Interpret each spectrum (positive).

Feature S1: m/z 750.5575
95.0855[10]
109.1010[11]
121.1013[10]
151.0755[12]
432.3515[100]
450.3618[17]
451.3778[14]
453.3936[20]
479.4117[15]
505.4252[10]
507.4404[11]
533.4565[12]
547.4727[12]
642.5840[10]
Fragments with one fitting formula: 151.0755 C9H11O2+, 121.1013 C9H13+, 109.1010 C8H13+, 95.0855 C7H11+. Eluted at 1535 s.

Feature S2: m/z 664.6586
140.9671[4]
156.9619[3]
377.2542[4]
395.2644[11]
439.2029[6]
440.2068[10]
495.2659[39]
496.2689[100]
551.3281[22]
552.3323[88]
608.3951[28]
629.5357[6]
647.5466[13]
Best ion formula, uncertain: C43H86NO3+. Some main peaks are unassigned, so the spectrum may be mixed. Eluted at 1528 s.

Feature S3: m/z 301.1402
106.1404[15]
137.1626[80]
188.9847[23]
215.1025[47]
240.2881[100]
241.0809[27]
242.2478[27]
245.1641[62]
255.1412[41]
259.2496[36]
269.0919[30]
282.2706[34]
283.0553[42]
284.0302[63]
Best ion formula, uncertain: C16H22NaO4+. A better scan would help confirm this. Eluted at 1539 s.

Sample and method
Organism or sample type: Homo sapiens
MS platform: LTQ Velos ETD
Study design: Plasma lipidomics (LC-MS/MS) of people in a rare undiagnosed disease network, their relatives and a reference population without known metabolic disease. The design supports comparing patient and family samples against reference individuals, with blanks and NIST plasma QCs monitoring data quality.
Method: LC-MS/MS lipidomics positive mode
Material: blood plasma
Clinical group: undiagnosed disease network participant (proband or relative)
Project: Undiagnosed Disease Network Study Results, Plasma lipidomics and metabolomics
